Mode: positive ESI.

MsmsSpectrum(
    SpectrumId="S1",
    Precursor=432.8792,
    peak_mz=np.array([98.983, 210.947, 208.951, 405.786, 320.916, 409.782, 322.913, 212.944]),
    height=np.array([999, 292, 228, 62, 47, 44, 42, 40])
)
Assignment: Likely inorganic or metal-containing ion. Confidence 0.80. Retention 0.1 min.

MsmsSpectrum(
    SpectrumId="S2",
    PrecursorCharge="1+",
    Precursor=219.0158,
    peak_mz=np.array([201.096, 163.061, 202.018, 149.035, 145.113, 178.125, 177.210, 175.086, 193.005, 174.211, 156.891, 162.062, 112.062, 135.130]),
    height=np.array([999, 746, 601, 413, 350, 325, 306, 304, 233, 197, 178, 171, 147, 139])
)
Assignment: Likely inorganic or metal-containing ion. A better scan would help confirm this. Confidence 0.78. Retention 0.1 min.

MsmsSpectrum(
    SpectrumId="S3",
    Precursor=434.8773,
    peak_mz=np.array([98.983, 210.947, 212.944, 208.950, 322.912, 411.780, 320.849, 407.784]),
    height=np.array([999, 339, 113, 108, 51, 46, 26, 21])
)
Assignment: Likely inorganic or metal-containing ion. Confidence 0.80. Retention 0.5 min.

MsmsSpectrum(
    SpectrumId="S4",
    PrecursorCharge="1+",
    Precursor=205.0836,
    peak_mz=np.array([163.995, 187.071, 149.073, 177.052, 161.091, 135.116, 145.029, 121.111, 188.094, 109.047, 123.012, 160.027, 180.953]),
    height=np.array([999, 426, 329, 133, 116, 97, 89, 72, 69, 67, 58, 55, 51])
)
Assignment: Neutral losses: C2H4 to 177.052. Retention 0.6 min.

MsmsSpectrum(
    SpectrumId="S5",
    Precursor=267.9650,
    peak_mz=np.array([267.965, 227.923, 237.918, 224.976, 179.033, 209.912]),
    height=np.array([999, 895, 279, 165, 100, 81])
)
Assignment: Likely inorganic or metal-containing ion. Confidence 0.80. Retention 0.7 min.

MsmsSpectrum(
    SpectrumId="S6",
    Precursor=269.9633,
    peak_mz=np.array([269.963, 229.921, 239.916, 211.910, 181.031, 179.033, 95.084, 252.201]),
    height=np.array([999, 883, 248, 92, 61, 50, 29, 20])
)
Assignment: Likely inorganic or metal-containing ion. Confidence 0.80. Retention 0.7 min.

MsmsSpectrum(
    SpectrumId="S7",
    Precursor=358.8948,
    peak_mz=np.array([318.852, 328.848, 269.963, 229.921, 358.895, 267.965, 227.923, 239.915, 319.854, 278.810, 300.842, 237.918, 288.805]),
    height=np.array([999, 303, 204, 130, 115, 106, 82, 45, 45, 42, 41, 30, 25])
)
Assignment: Likely inorganic or metal-containing ion. Confidence 0.80. Retention 0.8 min.

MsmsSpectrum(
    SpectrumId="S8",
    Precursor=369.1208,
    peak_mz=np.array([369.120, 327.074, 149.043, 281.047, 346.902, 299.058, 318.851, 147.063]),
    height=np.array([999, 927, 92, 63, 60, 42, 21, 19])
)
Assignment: Neutral losses: C3H6 to 327.074. Ranked ion formulas (unconfirmed): C14H25O9S+ 0.67. The first would be C14H24O9S as [M+H]+. Under C14H25O9S+: fragments: 327.074 C11H19O9S+, 299.058 C13H15O6S+, 281.047 C13H13O5S+, 149.043 C9H9S+. Retention 0.8 min.

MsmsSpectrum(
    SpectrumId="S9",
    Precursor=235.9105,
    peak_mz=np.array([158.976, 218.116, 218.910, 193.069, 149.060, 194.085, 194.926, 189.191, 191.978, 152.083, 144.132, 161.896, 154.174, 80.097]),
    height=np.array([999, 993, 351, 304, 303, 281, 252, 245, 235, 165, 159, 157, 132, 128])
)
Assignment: Likely inorganic or metal-containing ion. A better scan would help confirm this. Confidence 0.78. Retention 1.0 min.

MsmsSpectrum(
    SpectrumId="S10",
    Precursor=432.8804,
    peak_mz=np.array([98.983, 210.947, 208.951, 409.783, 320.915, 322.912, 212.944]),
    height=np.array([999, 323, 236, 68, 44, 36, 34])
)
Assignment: Likely inorganic or metal-containing ion. Confidence 0.80. Retention 1.1 min.

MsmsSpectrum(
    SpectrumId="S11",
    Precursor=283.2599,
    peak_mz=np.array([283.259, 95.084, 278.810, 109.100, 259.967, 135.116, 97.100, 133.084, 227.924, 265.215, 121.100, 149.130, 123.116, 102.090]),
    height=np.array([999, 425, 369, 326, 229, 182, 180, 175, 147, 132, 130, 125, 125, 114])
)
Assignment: No annotation. Retention 1.3 min.

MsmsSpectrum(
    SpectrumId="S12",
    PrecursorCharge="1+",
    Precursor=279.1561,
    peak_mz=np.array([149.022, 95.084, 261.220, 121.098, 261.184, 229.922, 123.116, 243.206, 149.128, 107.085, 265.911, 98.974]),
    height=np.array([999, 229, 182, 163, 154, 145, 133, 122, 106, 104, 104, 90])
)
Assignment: By mass alone: 149.128 C6H17N2O2+, 107.085 C8H11+. Retention 1.4 min.

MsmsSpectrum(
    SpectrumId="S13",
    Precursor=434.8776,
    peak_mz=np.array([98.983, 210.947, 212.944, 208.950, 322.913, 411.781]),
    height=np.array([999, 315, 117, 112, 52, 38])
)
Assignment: Likely inorganic or metal-containing ion. Confidence 0.80. Retention 1.5 min.

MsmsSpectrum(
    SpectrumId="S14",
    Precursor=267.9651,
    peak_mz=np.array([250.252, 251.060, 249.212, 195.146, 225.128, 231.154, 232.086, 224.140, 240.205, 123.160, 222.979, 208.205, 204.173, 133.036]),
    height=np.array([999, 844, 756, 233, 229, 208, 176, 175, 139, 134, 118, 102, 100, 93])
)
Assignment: Likely inorganic or metal-containing ion. A better scan would help confirm this. Confidence 0.78. Retention 1.6 min.

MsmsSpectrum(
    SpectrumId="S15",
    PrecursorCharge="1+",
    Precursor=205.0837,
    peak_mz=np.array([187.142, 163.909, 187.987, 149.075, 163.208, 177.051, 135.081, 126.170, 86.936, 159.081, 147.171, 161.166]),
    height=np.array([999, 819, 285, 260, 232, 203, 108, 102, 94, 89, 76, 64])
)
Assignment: Neutral losses: C2H4 to 177.051. By mass alone: 135.081 C9H11O+. Retention 1.8 min.

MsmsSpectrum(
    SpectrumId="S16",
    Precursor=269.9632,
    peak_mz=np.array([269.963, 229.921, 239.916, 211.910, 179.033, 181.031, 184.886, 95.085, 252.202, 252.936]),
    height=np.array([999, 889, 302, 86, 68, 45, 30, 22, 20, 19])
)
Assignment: Likely inorganic or metal-containing ion. Confidence 0.80. Retention 1.8 min.

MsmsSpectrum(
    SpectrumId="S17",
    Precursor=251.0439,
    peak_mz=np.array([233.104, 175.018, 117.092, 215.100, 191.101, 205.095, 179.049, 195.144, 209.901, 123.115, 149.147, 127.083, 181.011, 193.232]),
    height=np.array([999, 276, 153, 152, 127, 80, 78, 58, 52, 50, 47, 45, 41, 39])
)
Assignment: Likely inorganic or metal-containing ion. A better scan would help confirm this. Confidence 0.78. Retention 1.9 min.

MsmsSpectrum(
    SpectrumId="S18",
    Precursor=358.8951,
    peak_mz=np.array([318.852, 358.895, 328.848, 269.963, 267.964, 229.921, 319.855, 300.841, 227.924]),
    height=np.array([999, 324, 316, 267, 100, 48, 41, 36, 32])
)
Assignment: Likely inorganic or metal-containing ion. Confidence 0.80. Retention 1.9 min.

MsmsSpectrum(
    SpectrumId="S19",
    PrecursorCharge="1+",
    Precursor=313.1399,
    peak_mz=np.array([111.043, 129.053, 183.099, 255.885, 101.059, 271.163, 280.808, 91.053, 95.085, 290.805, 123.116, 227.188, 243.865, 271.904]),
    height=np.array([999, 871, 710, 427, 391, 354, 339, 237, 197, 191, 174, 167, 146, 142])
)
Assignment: By mass alone: 123.116 C9H15+, 95.085 C7H11+. Retention 2.0 min.

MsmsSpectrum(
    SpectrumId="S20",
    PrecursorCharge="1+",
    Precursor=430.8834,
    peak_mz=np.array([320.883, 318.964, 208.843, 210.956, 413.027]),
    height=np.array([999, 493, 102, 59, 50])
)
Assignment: Likely inorganic or metal-containing ion. Confidence 0.65. Retention 2.1 min.

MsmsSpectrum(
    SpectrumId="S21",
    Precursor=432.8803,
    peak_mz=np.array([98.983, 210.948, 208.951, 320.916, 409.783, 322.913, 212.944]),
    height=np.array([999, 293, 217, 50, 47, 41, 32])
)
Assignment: Likely inorganic or metal-containing ion. Confidence 0.80. Retention 2.1 min.

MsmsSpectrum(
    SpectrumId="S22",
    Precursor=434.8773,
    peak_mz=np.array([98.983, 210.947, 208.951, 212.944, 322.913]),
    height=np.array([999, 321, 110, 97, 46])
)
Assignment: Likely inorganic or metal-containing ion. Confidence 0.80. Retention 2.5 min.

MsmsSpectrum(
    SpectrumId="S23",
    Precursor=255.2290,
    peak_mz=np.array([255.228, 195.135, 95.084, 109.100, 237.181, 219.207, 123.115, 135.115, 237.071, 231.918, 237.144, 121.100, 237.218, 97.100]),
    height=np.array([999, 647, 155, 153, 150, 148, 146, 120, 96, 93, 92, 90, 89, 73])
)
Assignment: Neutral losses: H2O to 237.218, 2 H2O to 219.207. Retention 2.6 min.

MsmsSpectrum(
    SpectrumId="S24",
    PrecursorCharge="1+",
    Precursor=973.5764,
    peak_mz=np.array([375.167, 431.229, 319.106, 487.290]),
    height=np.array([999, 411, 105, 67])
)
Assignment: Best ion formula, uncertain: C54H82N2NaO12+. A better scan would help confirm this. Confidence 0.69. Retention 2.8 min.
Peak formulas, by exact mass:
- 319.106 C17H16N2NaO3+
- 375.167 C21H24N2NaO3+

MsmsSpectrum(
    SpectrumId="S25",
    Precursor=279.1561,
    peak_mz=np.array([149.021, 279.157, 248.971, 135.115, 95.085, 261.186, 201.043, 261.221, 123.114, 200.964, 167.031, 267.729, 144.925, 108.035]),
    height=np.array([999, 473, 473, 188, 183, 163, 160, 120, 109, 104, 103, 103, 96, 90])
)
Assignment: Best ion formula, uncertain: C14H24NaO4+. Confidence 0.58. Retention 3.5 min.
Peak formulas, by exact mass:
- 95.085 C7H11+
- 149.021 C6H6NaO3+
- 167.031 C6H8NaO4+
- 279.157 C14H24NaO4+ precursor

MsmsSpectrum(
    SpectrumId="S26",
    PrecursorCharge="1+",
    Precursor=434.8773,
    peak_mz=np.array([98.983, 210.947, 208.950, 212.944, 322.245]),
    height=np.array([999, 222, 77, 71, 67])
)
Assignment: Likely inorganic or metal-containing ion. Confidence 0.80. Retention 3.6 min.

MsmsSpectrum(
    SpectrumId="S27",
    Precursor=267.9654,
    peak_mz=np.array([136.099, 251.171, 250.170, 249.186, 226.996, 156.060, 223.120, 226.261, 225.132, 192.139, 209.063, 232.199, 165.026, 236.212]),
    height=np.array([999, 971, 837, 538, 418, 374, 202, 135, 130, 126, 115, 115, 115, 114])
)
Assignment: Likely inorganic or metal-containing ion. A better scan would help confirm this. Confidence 0.78. Retention 4.1 min.

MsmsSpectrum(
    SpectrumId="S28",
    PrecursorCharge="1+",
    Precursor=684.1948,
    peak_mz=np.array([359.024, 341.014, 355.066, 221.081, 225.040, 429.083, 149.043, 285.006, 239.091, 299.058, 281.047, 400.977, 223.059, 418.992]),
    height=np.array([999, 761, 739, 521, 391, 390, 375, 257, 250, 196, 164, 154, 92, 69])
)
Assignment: Likely siloxane background ion. Confidence 0.95. Retention 4.2 min.

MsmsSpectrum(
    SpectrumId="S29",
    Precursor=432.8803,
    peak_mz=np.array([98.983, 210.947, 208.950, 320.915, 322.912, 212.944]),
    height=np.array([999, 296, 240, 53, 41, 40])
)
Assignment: Likely inorganic or metal-containing ion. Confidence 0.80. Retention 4.3 min.

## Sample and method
Organism: Homo sapiens
Mass spectrometer: LTQ Orbitrap Velos
Extract: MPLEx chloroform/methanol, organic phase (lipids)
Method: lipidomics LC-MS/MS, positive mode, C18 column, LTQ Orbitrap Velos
Strain: Calu-3
Material: cultured lung cells, lipid extract
Time: 24 h
Treatment: mock infection
Title: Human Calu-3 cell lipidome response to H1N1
